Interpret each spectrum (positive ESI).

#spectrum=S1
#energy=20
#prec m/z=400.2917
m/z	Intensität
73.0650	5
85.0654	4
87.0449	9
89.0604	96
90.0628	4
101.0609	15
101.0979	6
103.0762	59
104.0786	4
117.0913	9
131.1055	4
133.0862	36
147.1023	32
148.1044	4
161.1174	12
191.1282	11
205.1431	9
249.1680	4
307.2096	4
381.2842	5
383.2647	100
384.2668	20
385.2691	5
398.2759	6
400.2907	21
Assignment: Neutral losses: NH3 to 383.2647. Main product ions: 383.2647 C18H39O8+, 89.0604 C4H9O2+. Likely formula C18H38O8 ([M+NH4]+, ion C18H42NO8+). Likely class: Organooxygen compounds. Retention 2.1 min.

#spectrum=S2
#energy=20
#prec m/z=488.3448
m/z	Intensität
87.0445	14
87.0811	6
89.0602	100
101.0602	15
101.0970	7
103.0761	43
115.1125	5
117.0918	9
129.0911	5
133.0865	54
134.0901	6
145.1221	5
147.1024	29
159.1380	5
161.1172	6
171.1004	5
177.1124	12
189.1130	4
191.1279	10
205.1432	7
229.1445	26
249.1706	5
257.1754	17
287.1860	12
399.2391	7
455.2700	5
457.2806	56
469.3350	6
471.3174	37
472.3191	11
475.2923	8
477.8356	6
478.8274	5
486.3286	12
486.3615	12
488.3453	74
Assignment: Neutral losses: NH3 to 471.3174. Tentative composition C22H50NO10+. Likely class: Organooxygen compounds. Retention 2.1 min.
Possible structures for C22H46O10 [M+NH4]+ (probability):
26% CCCOCCOCCOCCOCCOCCOCCOCCOCCOCCOC
10% CCCCOCCOCCOCCOCCOCCOCCOCCOCCOCCO
8% COCCOCCOCCOCCOCCOCCOCCOCCOCCOC(C)C
56% none of these

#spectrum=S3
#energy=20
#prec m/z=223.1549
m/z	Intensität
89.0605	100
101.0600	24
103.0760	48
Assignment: Likely formula C10H22O5 ([M+H]+, ion C10H23O5+). Retention 2.4 min.
Possible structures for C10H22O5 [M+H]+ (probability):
30% Tetraglyme, COCCOCCOCCOCCOC
4% 1,2,3,4,5-pentamethoxypentane, COCC(OC)C(OC)C(COC)OC
66% none of these

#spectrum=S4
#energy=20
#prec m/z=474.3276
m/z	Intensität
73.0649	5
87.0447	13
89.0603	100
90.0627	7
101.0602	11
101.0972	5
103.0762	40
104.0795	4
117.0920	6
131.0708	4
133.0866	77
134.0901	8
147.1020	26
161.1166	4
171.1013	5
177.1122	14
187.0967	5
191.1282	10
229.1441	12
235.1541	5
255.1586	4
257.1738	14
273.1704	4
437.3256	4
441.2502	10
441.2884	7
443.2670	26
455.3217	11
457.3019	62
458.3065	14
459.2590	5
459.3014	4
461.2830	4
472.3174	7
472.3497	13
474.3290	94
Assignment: Neutral losses: NH3 to 457.3019. Assigned ions: 457.3019 C21H45O10+, 133.0866 C6H13O3+, 103.0762 C5H11O2+, 89.0603 C4H9O2+. Likely formula C21H44O10 ([M+NH4]+, ion C21H48NO10+). Likely class: Organooxygen compounds. Retention 2.2 min.

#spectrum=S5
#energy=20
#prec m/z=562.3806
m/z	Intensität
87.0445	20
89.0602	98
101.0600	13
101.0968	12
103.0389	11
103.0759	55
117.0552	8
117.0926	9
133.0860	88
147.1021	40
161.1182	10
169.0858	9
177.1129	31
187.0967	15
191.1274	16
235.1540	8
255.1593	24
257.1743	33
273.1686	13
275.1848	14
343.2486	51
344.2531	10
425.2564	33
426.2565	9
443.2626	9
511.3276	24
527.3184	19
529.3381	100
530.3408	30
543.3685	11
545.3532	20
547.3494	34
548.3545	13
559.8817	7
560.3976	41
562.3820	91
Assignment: Neutral losses: NH3 to 545.3532. Likely formula C25H52O12 ([M+NH4]+, ion C25H56NO12+). Likely class: Organooxygen compounds. A better scan would help confirm this. Retention 2.3 min.
Possible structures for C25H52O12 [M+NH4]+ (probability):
5% CC(C)OCCOCCOCCOCCOCCOCCOCCOCCOCCOCCOCCO
4% CCOCCOCCOCCOCCOCCOCCOCCOCCOCCOCCOCCOC
4% CC(COCCOCCOCCOCCOCCO)OCC(C)OCC(C)OCCOCCOCCO (in silico)
87% none of these

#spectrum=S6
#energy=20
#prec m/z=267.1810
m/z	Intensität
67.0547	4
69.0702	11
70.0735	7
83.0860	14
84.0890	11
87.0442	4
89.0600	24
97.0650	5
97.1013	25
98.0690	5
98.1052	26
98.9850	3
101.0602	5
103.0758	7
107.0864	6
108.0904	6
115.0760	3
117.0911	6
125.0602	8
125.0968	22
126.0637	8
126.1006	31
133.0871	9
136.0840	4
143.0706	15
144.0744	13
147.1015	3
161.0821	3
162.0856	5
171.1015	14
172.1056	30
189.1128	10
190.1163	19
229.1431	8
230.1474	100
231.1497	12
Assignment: Composition C12H27O6+; not identified further. Another ion of the same compound would help confirm this. Much of the strong signal is not assigned to this ion. Retention 2.4 min.

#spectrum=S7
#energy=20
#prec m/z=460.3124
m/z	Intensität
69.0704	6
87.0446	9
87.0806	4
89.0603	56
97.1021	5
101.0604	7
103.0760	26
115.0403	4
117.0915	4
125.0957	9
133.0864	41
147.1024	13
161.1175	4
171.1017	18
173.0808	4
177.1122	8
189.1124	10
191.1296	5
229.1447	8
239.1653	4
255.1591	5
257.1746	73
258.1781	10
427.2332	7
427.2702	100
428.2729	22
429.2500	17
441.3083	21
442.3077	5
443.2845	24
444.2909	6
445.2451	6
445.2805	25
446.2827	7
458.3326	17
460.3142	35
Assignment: Neutral losses: NH3 to 443.2845. Tentative composition C20H46NO10+. Much of the strong signal is not assigned to this ion. Retention 2.3 min.

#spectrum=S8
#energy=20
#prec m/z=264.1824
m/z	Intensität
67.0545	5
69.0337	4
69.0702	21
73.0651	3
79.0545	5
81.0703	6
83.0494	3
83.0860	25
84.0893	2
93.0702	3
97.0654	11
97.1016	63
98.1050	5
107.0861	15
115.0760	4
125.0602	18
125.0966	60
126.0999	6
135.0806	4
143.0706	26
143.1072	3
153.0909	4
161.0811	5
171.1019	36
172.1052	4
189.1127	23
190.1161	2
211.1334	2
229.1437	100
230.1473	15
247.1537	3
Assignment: Tentatively 9-(3-hydroxypropoxy)-9-oxononanoic acid, O=C(O)CCCCCCCC(=O)OCCCO or a related isomer (C12H22O5, [M+NH4]+). Retention 2.4 min.
Possible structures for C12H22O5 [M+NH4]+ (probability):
31% 9-(3-hydroxypropoxy)-9-oxononanoic acid, O=C(O)CCCCCCCC(=O)OCCCO
19% 9-(2-hydroxypropoxy)-9-oxononanoic acid, CC(O)COC(=O)CCCCCCCC(=O)O
50% none of these

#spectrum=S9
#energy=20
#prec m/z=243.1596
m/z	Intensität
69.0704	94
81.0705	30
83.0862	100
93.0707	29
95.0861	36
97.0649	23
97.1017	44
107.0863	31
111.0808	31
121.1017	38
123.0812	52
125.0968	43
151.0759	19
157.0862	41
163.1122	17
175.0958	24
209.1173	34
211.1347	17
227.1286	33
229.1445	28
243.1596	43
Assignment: Neutral losses: CH4O to 211.1347, C6H10O4 to 97.1017. Likely formula C13H22O4 ([M+H]+, ion C13H23O4+). A better scan would help confirm this. Retention 2.3 min.

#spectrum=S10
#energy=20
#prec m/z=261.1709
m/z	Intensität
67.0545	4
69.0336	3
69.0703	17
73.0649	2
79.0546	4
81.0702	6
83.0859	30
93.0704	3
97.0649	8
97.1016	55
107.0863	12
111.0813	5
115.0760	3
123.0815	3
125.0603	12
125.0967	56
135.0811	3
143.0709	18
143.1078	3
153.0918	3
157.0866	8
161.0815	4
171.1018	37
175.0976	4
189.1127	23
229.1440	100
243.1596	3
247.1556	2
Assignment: Neutral losses: CH4O to 229.1440. Peaks explained: 229.1440 C12H21O4+, 189.1127 C9H17O4+, 171.1018 C9H15O3+, 125.0967 C8H13O+, 97.1016 C7H13+, 83.0859 C6H11+. Likely formula C13H24O5 ([M+H]+, ion C13H25O5+). Retention 2.4 min.
Possible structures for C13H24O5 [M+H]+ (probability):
19% 9-(4-hydroxybutoxy)-9-oxononanoic acid, O=C(O)CCCCCCCC(=O)OCCCCO
11% COCCCOC(=O)CCCCCCCC(=O)O (in silico)
4% 9-(3-hydroxybutoxy)-9-oxononanoic acid, CC(O)CCOC(=O)CCCCCCCC(=O)O
66% none of these

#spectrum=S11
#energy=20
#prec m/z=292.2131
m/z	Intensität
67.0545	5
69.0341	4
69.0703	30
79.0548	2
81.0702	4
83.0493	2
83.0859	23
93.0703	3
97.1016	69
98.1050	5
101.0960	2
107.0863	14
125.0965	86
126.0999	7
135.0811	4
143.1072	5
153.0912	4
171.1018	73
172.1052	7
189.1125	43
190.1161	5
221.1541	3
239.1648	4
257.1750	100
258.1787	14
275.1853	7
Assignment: Neutral losses: H2O + NH3 to 257.1750. Tentatively neopentyl glycol azelate, CC(C)(CO)COC(=O)CCCCCCCC(=O)O (C14H26O5, [M+NH4]+). Likely class: Hydroxy acids and derivatives. Retention 2.2 min.
Possible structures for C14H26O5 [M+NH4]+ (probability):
54% neopentyl glycol azelate, CC(C)(CO)COC(=O)CCCCCCCC(=O)O
4% 9-(5-hydroxypentoxy)-9-oxononanoic acid, O=C(O)CCCCCCCC(=O)OCCCCCO
42% none of these

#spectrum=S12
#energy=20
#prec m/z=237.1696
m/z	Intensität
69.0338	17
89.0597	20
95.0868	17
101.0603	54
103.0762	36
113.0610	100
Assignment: Fragment formulas: 113.0610 C6H9O2+, 101.0603 C5H9O2+. Tentative composition C11H25O5+. Retention 2.3 min.

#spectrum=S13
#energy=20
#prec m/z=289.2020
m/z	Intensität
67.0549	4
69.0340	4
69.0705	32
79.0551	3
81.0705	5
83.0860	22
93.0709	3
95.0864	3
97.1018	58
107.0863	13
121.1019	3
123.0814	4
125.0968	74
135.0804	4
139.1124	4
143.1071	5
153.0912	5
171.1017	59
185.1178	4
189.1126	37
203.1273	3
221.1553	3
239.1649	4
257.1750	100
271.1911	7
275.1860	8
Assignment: Neutral losses: CH4O to 257.1750. Likely formula C15H28O5 ([M+H]+, ion C15H29O5+). Retention 2.2 min.
Possible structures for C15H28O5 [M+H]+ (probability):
8% neopentyl glycol sebacate, CC(C)(CO)COC(=O)CCCCCCCCC(=O)O
8% 9-(6-hydroxyhexoxy)-9-oxononanoic acid, O=C(O)CCCCCCCC(=O)OCCCCCCO
84% none of these

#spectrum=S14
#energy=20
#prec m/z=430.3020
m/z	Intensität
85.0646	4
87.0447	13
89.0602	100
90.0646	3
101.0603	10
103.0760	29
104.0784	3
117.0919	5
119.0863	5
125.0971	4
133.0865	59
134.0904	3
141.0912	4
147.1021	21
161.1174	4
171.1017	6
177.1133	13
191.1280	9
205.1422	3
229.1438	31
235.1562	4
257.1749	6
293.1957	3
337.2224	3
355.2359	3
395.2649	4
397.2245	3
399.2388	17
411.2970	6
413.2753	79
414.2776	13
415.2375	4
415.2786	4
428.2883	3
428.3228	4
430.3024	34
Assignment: Neutral losses: NH3 to 413.2753. Likely formula C19H40O9 ([M+NH4]+, ion C19H44NO9+). Likely class: Organooxygen compounds. Retention 2.2 min.

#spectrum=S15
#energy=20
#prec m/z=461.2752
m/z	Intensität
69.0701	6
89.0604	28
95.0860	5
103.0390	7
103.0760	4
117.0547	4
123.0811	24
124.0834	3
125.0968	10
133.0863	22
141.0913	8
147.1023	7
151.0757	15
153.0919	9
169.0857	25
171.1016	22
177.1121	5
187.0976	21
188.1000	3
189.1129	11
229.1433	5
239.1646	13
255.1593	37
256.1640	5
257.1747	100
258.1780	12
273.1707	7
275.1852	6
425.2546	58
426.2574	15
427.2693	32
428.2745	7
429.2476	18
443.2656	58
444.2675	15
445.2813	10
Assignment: Neutral losses: H2O to 443.2656, CH4O to 429.2476, 2 H2O to 425.2546. Tentative composition C23H41O9+. Retention 2.5 min.

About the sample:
Organism or sample type: Homo sapiens
Acquired on: Bruker Impact II QqTOF
Preparation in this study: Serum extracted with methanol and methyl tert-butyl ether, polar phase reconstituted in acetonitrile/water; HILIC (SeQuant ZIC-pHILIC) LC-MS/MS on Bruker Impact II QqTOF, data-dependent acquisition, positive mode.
Study design: Serum metabolomics of adults with NAFLD-related cirrhosis, grouped as compensated or decompensated at baseline. The study asks whether serum metabolic signatures support gut microbial signatures of hepatic decompensation.
Method: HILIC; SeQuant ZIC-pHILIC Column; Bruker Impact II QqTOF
Material: serum
Clinical group: decompensated NAFLD-related cirrhosis
Study: Cirrhosis-related metabolomics study
Accession: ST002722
